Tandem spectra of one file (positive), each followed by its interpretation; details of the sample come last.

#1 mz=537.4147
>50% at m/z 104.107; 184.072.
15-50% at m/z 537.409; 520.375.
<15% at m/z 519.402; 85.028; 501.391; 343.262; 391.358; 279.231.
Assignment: Mass differences fit H2O to 519.402. Small ions: 104.107 C5H14NO+, 85.028 C4H5O2+. RT 30.0 min.

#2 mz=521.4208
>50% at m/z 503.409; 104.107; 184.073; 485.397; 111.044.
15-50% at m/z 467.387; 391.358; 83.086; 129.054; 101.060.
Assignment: Mass differences fit H2O to 503.409, 2 H2O to 485.397, 3 H2O to 467.387. Small ions: 104.107 C5H14NO+, 101.060 C5H9O2+, 83.086 C6H11+. RT 30.1 min.

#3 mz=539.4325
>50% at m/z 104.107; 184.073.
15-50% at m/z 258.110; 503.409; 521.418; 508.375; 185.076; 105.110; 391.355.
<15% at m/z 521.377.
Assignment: Mass differences fit 2 H2O to 503.409. Small ions: 104.107 C5H14NO+. RT 30.1 min.

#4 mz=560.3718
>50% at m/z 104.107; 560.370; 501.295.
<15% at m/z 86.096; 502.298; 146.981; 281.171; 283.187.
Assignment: C27H56NNaO7P+; most likely C27H56NO7P as [M+Na]+. No structure assigned. Class: Glycerophospholipids. RT 30.1 min.
Peak formulas, by exact mass: 86.096 = C5H12N+ | 104.107 = C5H14NO+ | 501.295 = C24H47NaO7P+ (loss of C3H9N) | 560.370 = C27H56NNaO7P+ precursor

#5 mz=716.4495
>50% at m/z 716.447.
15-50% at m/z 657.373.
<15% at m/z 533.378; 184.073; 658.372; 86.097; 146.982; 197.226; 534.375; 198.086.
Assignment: Mass differences fit C3H9N to 657.373. Small ions: 86.097 C5H12N+. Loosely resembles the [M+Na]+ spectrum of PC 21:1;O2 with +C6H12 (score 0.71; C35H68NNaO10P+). RT 30.2 min.

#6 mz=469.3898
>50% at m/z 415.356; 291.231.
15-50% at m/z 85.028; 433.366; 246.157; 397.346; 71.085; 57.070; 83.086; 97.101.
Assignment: Mass differences fit 2 H2O to 433.366, 3 H2O to 415.356. Ranked ion formulas (unconfirmed): C28H53O5+, score 0.62. If right, neutral C28H52O5, [M+H]+. Assuming C28H53O5+: main product ions: 433.366 C28H49O3+, 415.356 C28H47O2+, 397.346 C28H45O+, 97.101 C7H13+, 85.028 C4H5O2+, 83.086 C6H11+, 71.085 C5H11+, 57.070 C4H9+. RT 30.3 min.

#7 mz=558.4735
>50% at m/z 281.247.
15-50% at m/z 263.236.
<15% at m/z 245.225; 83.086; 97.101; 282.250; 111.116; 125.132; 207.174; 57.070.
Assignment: C32H64NO6+; most likely C32H60O6 as [M+NH4]+. No structure assigned. RT 30.3 min.
Peak formulas, by exact mass: 57.070 = C4H9+ | 83.086 = C6H11+ | 97.101 = C7H13+ | 111.116 = C8H15+ | 125.132 = C9H17+ | 207.174 = C14H23O+ | 245.225 = C18H29+ | 263.236 = C18H31O+ | 281.247 = C18H33O2+

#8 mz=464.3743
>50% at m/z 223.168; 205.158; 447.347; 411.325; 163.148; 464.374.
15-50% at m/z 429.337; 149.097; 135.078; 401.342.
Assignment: C28H50NO4+; most likely C28H46O4 as [M+NH4]+. No structure assigned. RT 30.3 min.
Peak formulas, by exact mass: 163.148 = C12H19+ | 205.158 = C14H21O+ | 223.168 = C14H23O2+ | 401.342 = C27H45O2+ (loss of CH5NO2) | 411.325 = C28H43O2+ (loss of 2 H2O + NH3) | 429.337 = C28H45O3+ (loss of H2O + NH3) | 447.347 = C28H47O4+ (loss of NH3) | 464.374 = C28H50NO4+ precursor

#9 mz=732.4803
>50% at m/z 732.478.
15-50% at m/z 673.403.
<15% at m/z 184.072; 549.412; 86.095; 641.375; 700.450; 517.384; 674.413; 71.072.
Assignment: Mass differences fit CH4O to 700.450, C3H9N to 673.403. Small ions: 86.095 C5H12N+. RT 30.4 min.

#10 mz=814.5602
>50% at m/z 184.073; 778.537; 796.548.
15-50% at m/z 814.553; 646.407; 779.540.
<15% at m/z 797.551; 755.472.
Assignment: Tentative composition C44H81NO10P+. Class: Glycerophospholipids. RT 30.6 min.
Peak formulas, by exact mass: 184.073 = C5H15NO4P+ | 646.407 = C33H61NO9P+ | 778.537 = C44H77NO8P+ (loss of 2 H2O) | 796.548 = C44H79NO9P+ (loss of H2O) | 814.553 = C44H81NO10P+ precursor

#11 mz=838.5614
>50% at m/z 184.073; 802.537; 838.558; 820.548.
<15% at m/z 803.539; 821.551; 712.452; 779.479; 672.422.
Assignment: Tentative composition C46H81NO10P+. RT 30.6 min.
Peak formulas, by exact mass: 184.073 = C5H15NO4P+ | 672.422 = C35H63NO9P+ | 712.452 = C38H67NO9P+ | 802.537 = C46H77NO8P+ (loss of 2 H2O) | 820.548 = C46H79NO9P+ (loss of H2O) | 838.558 = C46H81NO10P+ precursor

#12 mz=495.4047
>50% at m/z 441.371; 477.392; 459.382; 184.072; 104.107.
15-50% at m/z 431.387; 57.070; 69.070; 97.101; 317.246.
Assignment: Mass differences fit H2O to 477.392, 2 H2O to 459.382, 3 H2O to 441.371, CH2O2 + H2O to 431.387. Small ions: 104.107 C5H14NO+, 97.101 C7H13+, 69.070 C5H9+, 57.070 C4H9+. RT 30.6 min.

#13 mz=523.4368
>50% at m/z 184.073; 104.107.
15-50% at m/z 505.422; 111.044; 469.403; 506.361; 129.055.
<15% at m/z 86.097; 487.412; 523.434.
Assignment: Mass differences fit 3 H2O to 469.403. Small ions: 111.044 C6H7O2+, 104.107 C5H14NO+, 86.097 C5H12N+. RT 30.7 min.

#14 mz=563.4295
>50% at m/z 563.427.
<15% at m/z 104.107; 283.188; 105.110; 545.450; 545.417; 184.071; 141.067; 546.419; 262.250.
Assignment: Mass differences fit H2O to 545.417. Small ions: 104.107 C5H14NO+. RT 30.9 min.

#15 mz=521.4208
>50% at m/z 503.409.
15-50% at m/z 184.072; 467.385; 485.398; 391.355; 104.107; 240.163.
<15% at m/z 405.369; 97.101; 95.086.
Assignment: Mass differences fit H2O to 503.409, 2 H2O to 485.398. Small ions: 104.107 C5H14NO+, 97.101 C7H13+, 95.086 C7H11+. RT 30.9 min.

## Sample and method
Sample origin: Homo sapiens
Instrument: 6545 Q-TOF LC/MS
Data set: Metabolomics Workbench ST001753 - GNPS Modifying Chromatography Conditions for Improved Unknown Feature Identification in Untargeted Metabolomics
Tags: GNPS
MassIVE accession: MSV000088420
